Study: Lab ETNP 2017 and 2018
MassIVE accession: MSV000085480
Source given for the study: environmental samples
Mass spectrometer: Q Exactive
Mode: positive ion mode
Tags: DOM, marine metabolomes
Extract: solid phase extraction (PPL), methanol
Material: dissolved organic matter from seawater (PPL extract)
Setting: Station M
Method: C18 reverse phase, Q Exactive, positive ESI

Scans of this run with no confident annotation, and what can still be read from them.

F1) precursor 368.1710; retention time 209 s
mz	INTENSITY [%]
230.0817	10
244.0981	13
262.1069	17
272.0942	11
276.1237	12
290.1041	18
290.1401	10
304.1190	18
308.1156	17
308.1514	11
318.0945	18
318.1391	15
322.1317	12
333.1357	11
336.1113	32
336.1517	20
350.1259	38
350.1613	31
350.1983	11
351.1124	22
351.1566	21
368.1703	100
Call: Tentative composition C18H26NO7+. This ion alone may not settle the call.

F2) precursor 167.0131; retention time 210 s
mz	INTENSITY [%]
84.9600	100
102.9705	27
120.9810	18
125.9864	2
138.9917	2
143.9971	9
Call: Likely inorganic or metal-containing ion.

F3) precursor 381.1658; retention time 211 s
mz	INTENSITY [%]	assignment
201.0915	5	C13H13O2+ loss of C5H12N2O5
215.1079	5	C14H15O2+ loss of C4H10N2O5
275.0971	5
289.1165	8	C12H19NO7+•
303.0951	7
303.1333	13	C16H19N2O4+ loss of C2H6O3
307.1288	5	C15H19N2O5+ loss of C3H6O2
317.1084	6
317.1463	5	C14H23NO7+•
321.1054	7
321.1454	10	C16H21N2O5+ loss of C2H4O2
331.0916	5
331.1295	14	C17H19N2O5+ loss of CH6O2
335.1244	6	C16H19N2O6+ loss of C2H6O
335.1603	5	C17H23N2O5+ loss of CH2O2
345.1416	10
349.1018	11
349.1404	24	C17H21N2O6+ loss of CH4O
363.1162	11
363.1561	30	C18H23N2O6+ loss of H2O
364.1461	10
381.1668	100	precursor
Call: Ion C18H25N2O7+, likely [M+H]+ of C18H24N2O7; structure open. This scan alone may not settle the call.

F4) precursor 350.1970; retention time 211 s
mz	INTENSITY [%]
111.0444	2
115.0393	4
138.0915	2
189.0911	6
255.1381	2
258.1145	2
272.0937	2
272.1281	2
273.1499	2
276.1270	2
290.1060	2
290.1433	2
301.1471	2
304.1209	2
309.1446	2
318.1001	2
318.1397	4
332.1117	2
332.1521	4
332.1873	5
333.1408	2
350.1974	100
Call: Tentative composition C19H28NO5+. This ion alone may not settle the call.

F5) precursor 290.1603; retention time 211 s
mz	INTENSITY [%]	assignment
86.0603	14	C4H8NO+
104.0707	5	C4H10NO2+ loss of C9H14O4
118.0865	3
137.0601	4
146.0814	100	C6H12NO3+ loss of C7H12O3
154.0867	3
165.0550	3
203.0815	3
Call: Tentative composition C13H24NO6+. This scan alone may not settle the call.

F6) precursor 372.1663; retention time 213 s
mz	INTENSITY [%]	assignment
176.0926	48	C7H14NO4+ loss of C10H12O4
205.0864	35	C12H13O3+ loss of C5H13NO5
217.0868	32
220.0976	33	C12H14NO3+ loss of C5H12O5
231.1019	40	C14H15O3+ loss of C3H11NO5
259.0971	36	C15H15O4+ loss of C2H11NO4
273.1129	38	C16H17O4+ loss of CH9NO4
273.1455	73
277.1086	43	C15H17O5+ loss of C2H9NO3
280.1194	34	C14H18NO5+ loss of C3H8O3
291.1234	61	C16H19O5+ loss of CH7NO3
294.0985	45	C14H16NO6+ loss of C3H10O2
294.1358	32
305.1035	35	C16H17O6+ loss of CH9NO2
309.1350	32	C16H21O6+ loss of CH5NO2
319.1180	65	C17H19O6+ loss of 2 H2O + NH3
323.1151	36
337.0920	54
337.1299	100	C17H21O7+ loss of H2O + NH3
354.1576	53
355.0996	41
355.1417	54
Call: Tentative composition C17H26NO8+. This ion alone may not settle the call.

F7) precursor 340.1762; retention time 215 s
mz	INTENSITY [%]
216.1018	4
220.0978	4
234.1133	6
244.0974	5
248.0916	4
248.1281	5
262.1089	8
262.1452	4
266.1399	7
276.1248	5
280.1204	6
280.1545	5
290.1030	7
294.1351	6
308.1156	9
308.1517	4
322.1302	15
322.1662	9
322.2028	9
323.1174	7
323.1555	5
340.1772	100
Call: Tentative composition C17H26NO6+. This ion alone may not settle the call.

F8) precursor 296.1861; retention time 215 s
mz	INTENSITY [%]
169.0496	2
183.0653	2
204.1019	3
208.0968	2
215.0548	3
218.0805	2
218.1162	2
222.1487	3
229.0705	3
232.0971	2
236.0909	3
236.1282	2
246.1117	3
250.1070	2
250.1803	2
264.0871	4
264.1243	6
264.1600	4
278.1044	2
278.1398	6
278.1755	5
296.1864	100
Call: Tentative composition C16H26NO4+. This scan alone may not settle the call.
